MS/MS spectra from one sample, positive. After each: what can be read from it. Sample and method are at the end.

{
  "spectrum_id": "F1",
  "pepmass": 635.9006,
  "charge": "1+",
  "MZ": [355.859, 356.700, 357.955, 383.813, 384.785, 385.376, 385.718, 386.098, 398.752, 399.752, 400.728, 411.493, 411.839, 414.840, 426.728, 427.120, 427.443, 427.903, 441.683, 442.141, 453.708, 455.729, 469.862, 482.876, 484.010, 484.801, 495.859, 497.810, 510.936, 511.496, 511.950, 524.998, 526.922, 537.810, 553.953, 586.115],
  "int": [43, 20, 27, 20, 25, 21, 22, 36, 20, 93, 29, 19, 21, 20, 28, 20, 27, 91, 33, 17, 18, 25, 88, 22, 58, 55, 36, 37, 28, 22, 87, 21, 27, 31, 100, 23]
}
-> Reads as inorganic or metal-containing ion. RT 50.7 min.

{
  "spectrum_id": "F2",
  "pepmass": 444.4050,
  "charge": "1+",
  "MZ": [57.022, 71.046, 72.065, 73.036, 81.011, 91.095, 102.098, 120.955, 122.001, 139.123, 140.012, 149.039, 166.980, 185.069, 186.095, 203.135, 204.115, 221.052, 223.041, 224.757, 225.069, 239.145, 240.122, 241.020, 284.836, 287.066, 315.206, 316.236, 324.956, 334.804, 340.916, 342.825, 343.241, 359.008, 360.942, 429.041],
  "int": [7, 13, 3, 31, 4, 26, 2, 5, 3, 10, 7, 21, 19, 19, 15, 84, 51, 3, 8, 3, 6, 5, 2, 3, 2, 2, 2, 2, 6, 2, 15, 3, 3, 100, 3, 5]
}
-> Best ion formula, uncertain: C26H54NO4+. Some main peaks are unassigned, so the spectrum may be mixed. RT 50.7 min.

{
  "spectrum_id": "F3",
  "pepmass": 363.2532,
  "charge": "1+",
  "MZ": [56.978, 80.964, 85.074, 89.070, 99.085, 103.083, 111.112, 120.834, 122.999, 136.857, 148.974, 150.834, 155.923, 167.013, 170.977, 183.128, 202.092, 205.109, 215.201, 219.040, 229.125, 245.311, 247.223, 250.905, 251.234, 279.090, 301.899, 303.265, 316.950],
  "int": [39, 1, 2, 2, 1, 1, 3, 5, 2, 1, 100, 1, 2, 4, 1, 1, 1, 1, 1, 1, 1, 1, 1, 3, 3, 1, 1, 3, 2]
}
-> The ion is C22H35O4+. This scan alone may not settle the call. Some main peaks are unassigned, so the spectrum may be mixed. RT 50.7 min.

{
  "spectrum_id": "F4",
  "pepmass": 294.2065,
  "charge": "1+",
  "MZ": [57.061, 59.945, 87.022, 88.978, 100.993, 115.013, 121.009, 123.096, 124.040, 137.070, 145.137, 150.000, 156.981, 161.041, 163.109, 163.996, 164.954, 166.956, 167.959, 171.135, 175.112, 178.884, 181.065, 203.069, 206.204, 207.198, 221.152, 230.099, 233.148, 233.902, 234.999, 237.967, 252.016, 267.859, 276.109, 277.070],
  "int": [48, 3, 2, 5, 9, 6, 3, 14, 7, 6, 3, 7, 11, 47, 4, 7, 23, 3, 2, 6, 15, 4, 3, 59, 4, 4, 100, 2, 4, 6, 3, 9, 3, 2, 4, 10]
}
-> The ion is C17H28NO3+. Some main peaks are unassigned, so the spectrum may be mixed. RT 50.7 min.

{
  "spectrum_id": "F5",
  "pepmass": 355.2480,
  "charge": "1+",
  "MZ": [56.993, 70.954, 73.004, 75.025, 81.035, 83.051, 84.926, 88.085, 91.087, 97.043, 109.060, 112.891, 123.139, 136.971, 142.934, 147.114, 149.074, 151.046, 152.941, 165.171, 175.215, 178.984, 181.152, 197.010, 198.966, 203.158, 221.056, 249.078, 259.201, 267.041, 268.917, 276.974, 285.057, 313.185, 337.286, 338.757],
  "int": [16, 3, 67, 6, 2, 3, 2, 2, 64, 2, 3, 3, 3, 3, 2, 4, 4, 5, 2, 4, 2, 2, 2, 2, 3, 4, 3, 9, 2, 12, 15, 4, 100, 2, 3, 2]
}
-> Reads as siloxane background ion. This scan alone may not settle the call. RT 50.7 min.

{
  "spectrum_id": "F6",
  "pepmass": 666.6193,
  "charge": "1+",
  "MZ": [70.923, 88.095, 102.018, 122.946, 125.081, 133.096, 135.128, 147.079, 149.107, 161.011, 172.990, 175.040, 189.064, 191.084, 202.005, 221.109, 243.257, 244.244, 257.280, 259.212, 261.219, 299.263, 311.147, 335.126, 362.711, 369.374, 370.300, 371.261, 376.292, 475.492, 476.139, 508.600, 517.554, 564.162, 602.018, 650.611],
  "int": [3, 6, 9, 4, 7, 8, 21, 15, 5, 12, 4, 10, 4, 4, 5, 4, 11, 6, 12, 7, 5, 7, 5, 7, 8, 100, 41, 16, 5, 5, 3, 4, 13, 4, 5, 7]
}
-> The ion is C45H80NO2+. This scan alone may not settle the call. RT 50.7 min.

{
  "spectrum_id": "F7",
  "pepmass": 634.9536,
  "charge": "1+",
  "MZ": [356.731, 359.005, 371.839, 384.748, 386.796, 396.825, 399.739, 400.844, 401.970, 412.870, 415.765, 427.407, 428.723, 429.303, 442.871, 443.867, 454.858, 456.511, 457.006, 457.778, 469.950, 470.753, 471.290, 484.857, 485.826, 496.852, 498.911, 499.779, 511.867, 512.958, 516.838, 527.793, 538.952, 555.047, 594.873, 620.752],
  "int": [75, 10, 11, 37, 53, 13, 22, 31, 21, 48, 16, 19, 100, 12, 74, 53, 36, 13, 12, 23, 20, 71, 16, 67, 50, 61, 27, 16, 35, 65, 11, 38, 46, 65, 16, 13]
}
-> Reads as inorganic or metal-containing ion. RT 50.7 min.

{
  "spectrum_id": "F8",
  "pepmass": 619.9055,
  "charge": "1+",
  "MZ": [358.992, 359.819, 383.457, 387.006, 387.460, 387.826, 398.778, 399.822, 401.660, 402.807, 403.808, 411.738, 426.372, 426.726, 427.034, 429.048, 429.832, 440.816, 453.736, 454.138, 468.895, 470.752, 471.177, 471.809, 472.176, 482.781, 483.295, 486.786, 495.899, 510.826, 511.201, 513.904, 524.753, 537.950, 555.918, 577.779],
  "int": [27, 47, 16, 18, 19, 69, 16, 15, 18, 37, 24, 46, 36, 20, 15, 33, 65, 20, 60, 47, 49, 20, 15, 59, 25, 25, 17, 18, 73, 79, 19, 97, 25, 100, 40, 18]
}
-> Reads as inorganic or metal-containing ion. RT 50.7 min.

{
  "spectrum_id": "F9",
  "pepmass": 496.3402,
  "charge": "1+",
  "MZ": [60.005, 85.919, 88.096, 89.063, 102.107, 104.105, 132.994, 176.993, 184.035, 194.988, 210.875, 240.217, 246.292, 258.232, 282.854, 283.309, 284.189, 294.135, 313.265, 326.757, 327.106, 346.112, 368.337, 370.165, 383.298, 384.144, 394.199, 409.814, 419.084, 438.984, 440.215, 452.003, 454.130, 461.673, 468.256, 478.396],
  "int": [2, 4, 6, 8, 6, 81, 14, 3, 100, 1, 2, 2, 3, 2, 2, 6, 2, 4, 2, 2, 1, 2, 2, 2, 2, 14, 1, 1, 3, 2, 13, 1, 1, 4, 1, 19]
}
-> Best ion formula, uncertain: C24H51NO7P+. RT 50.7 min.

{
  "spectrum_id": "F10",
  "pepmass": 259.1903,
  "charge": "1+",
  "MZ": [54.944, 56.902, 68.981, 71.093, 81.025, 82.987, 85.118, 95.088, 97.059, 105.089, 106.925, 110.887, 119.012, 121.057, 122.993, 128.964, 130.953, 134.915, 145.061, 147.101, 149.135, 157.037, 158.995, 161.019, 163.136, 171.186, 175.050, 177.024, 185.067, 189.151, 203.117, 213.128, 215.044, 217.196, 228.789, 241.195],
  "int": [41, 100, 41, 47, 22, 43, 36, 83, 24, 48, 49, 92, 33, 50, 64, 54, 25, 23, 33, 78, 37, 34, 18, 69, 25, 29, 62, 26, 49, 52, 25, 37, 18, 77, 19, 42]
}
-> Best ion formula, uncertain: C14H27O4+. Some main peaks are unassigned, so the spectrum may be mixed. RT 50.7 min.

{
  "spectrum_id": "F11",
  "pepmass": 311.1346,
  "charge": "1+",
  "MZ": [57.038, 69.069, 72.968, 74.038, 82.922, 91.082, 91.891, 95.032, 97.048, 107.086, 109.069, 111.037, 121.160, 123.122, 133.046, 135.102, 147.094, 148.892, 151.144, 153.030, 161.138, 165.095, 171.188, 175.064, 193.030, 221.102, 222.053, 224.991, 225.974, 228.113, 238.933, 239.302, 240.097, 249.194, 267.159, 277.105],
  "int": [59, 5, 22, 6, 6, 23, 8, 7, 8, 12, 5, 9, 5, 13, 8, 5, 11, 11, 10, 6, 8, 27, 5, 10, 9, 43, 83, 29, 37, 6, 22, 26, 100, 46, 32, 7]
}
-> Reads as siloxane background ion. This scan alone may not settle the call. RT 50.7 min.

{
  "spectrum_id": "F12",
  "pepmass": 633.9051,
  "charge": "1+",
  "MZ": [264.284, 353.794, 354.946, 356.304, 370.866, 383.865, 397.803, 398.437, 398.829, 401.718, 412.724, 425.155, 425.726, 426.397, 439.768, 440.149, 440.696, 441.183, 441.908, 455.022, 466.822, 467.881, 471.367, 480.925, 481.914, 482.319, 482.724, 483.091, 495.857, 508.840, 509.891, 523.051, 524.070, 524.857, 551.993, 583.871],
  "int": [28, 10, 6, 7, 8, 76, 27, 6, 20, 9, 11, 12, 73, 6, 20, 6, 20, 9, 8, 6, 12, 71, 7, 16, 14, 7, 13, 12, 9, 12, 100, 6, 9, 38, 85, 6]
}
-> Reads as inorganic or metal-containing ion. RT 50.7 min.

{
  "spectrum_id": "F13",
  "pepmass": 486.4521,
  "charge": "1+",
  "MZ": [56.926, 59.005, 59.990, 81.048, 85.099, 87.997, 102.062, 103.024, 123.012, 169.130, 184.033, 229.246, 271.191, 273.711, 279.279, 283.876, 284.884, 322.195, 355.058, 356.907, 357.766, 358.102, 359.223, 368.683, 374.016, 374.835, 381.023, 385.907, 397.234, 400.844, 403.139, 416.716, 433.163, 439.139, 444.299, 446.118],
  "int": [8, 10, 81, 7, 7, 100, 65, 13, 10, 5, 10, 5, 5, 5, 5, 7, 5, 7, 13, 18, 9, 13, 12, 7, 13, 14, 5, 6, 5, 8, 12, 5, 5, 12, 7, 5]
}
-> Best ion formula, uncertain: C29H60NO4+. This scan alone may not settle the call. Some main peaks are unassigned, so the spectrum may be mixed. RT 50.7 min.

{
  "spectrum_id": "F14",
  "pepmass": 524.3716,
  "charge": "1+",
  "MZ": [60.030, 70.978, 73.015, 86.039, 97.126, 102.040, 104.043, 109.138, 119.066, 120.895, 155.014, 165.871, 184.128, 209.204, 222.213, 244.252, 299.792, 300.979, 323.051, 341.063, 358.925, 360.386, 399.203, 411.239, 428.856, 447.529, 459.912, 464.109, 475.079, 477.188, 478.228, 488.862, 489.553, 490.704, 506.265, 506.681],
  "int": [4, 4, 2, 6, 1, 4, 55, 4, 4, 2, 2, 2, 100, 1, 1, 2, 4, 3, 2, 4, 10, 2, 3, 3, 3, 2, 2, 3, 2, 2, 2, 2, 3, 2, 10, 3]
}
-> The ion is C26H55NO7P+. This scan alone may not settle the call. Some main peaks are unassigned, so the spectrum may be mixed. RT 50.7 min.

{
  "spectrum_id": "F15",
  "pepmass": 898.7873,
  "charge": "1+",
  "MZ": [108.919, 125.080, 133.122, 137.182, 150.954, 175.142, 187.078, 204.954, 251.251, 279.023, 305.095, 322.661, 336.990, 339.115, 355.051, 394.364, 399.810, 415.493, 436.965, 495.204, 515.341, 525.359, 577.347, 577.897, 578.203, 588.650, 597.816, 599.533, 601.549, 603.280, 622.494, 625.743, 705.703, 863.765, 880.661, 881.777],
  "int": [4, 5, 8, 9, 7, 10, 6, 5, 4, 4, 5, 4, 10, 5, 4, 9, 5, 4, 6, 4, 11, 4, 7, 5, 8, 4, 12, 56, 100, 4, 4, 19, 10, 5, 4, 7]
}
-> Best ion formula, uncertain: C57H104NO6+. Some main peaks are unassigned, so the spectrum may be mixed. RT 50.7 min.

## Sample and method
Organism or sample type: Homo sapiens
Acquired on: Orbitrap Eclipse
Preparation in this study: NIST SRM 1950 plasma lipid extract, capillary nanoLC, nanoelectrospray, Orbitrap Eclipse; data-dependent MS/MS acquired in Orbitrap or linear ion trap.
Study design: Lipidomics of NIST SRM 1950 reference plasma was used to test a capillary LC/nanoelectrospray method on an Orbitrap Tribrid instrument. MS/MS acquisition in the Orbitrap analyzer was compared with acquisition in the quadrupole linear ion trap (QLT), each in triplicate.
Method: MS/MS in quadrupole linear ion trap
Material: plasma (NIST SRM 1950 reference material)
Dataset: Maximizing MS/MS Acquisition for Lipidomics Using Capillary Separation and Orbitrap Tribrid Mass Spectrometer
Keywords: lipidomics, nanoLC, tribrid instrument
